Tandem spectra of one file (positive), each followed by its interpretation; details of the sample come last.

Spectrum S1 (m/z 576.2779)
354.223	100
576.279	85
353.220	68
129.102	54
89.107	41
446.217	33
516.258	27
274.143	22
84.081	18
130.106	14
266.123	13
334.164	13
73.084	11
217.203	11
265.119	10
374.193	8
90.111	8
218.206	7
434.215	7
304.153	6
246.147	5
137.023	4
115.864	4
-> Likely formula C28H43NO10 ([M+Na]+, ion C28H43NNaO10+). A better scan would help confirm this. Estimated probability 0.88. Retention time: 6.0 min.
Annotated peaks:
  84.081 = C5H10N+
  246.147 = C13H21NNaO2+
  266.123 = C10H20NO7+
  274.143 = C16H20NO3+
  304.153 = C15H23NNaO4+
  334.164 = C18H24NO5+
  353.220 = C19H31NO5+•
  354.223 = C26H28N+
  374.193 = C19H29NNaO5+
  434.215 = C21H33NNaO7+
  446.217 = C24H32NO7+
  516.258 = C26H39NNaO8+ loss of C2H4O2
  576.279 = C28H43NNaO10+ (precursor)

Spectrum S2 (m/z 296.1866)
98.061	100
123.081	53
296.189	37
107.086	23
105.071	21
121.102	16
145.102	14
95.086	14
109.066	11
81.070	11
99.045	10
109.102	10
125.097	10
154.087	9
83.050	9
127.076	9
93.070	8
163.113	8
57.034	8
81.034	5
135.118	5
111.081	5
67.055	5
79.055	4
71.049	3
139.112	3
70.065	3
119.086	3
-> Best ion formula, uncertain: C16H26NO4+. Estimated probability 0.79. Retention time: 6.1 min.
Annotated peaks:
  57.034 = C3H5O+
  67.055 = C5H7+
  81.034 = C5H5O+
  81.070 = C6H9+
  83.050 = C5H7O+
  93.070 = C7H9+
  95.086 = C7H11+
  98.061 = C5H8NO+
  99.045 = C5H7O2+
  105.071 = C8H9+
  107.086 = C8H11+
  109.066 = C7H9O+
  109.102 = C8H13+
  111.081 = C7H11O+
  121.102 = C9H13+
  123.081 = C8H11O+
  125.097 = C8H13O+
  127.076 = C7H11O2+
  135.118 = C10H15+
  296.189 = C16H26NO4+ (precursor)

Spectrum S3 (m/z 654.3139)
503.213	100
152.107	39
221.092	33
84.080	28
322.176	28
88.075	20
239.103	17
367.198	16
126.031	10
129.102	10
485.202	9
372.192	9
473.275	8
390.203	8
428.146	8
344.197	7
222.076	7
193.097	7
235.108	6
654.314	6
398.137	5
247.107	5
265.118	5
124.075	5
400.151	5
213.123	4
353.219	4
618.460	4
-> Likely formula C33H43N5O9 ([M+H]+, ion C33H44N5O9+). Estimated probability 0.84. Retention time: 6.0 min.
Annotated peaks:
  84.080 = C5H10N+
  88.075 = C4H10NO+
  124.075 = C7H10NO+
  129.102 = C6H13N2O+
  152.107 = C9H14NO+
  193.097 = C10H13N2O2+
  213.123 = C10H17N2O3+
  221.092 = C11H13N2O3+
  222.076 = C11H12NO4+
  235.108 = C12H15N2O3+
  239.103 = C11H15N2O4+
  247.107 = C13H15N2O3+
  265.118 = C13H17N2O4+
  322.176 = C16H24N3O4+
  344.197 = C19H26N3O3+
  372.192 = C20H26N3O4+
  390.203 = C20H28N3O5+
  400.151 = C20H22N3O6+
  428.146 = C21H22N3O7+
  485.202 = C24H29N4O7+
  503.213 = C24H31N4O8+
  654.314 = C33H44N5O9+ (precursor)

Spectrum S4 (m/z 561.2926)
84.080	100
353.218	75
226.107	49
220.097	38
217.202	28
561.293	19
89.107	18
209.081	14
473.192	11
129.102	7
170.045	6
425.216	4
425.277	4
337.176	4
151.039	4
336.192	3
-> Formula candidates: C28H41N4O8+ 0.24. By mass alone: 129.102 C6H13N2O+, 89.107 C4H13N2+, 84.080 C5H10N+. Possible markers: 84.080 (lysine or pipecolate immonium). Retention time: 6.0 min.

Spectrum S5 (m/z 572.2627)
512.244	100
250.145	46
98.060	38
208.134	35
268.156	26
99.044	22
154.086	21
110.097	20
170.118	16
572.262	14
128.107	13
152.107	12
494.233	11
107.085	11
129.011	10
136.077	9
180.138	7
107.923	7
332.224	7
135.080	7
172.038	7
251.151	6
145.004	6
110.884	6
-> Ion formula C28H43ClNO9+; adduct and structure open. Estimated probability 0.96. Retention time: 6.2 min.
Annotated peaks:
  98.060 = C5H8NO+
  99.044 = C5H7O2+
  107.085 = C8H11+
  110.097 = C7H12N+
  128.107 = C7H14NO+
  129.011 = C6H6ClO+
  135.080 = C9H11O+
  145.004 = C6H6ClO2+
  152.107 = C9H14NO+
  154.086 = C8H12NO2+
  170.118 = C9H16NO2+
  172.038 = C10H6NO2+
  180.138 = C11H18NO+
  208.134 = C12H18NO2+
  572.262 = C28H43ClNO9+ (precursor)

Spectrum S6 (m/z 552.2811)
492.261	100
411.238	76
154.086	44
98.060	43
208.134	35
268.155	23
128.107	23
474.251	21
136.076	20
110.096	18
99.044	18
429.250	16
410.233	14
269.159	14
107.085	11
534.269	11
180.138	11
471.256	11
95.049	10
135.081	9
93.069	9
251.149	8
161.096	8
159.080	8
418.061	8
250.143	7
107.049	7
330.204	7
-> Likely formula C28H41NO10 ([M+H]+, ion C28H42NO10+). Estimated probability 0.83. Retention time: 6.1 min.
Annotated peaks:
  93.069 = C7H9+
  95.049 = C6H7O+
  98.060 = C5H8NO+
  99.044 = C5H7O2+
  107.049 = C7H7O+
  107.085 = C8H11+
  110.096 = C7H12N+
  128.107 = C7H14NO+
  135.081 = C9H11O+
  136.076 = C8H10NO+
  154.086 = C8H12NO2+
  159.080 = C11H11O+
  161.096 = C11H13O+
  180.138 = C11H18NO+
  208.134 = C12H18NO2+
  250.143 = C14H20NO3+
  251.149 = C11H23O6+
  268.155 = C14H22NO4+
  269.159 = C11H25O7+
  410.233 = C25H32NO4+
  411.238 = C22H35O7+
  429.250 = C22H37O8+
  534.269 = C28H40NO9+ loss of H2O

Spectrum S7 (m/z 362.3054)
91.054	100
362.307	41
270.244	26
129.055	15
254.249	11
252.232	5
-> [M]+ of C23H40NO2; probably C[N+](C)(CCCCCCCCCCCCCC(=O)O)Cc1ccccc1 or a near isomer. Estimated probability 0.80. Retention time: 6.2 min.
Candidates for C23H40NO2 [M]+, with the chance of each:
  80% C[N+](C)(CCCCCCCCCCCCCC(=O)O)Cc1ccccc1
  20% other
Annotated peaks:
  91.054 = C7H7+
  252.232 = C16H30NO+
  362.307 = C23H40NO2+ (precursor)

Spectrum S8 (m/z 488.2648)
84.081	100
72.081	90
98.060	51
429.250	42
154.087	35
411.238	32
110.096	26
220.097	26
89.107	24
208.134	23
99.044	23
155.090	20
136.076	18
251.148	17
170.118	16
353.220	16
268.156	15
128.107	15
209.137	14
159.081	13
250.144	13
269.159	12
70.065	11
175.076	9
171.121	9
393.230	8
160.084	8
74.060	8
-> Likely formula C27H37NO7 ([M+H]+, ion C27H38NO7+). Estimated probability 0.74. Retention time: 6.1 min.
Annotated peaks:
  70.065 = C4H8N+
  72.081 = C4H10N+
  74.060 = C3H8NO+
  84.081 = C5H10N+
  98.060 = C5H8NO+
  99.044 = C5H7O2+
  110.096 = C7H12N+
  128.107 = C7H14NO+
  136.076 = C8H10NO+
  154.087 = C8H12NO2+
  159.081 = C11H11O+
  170.118 = C9H16NO2+
  175.076 = C11H11O2+
  208.134 = C12H18NO2+
  220.097 = C12H14NO3+
  250.144 = C14H20NO3+
  251.148 = C11H23O6+
  269.159 = C11H25O7+
  353.220 = C19H31NO5+•
  411.238 = C22H35O7+ loss of C5H3N
  429.250 = C25H35NO5+•

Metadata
Species: Burkholderia
Acquired on: Orbitrap ID-X
Run details: method: Orbitrap ID-X LC-MS/MS; extract: butanol; medium: M9
Data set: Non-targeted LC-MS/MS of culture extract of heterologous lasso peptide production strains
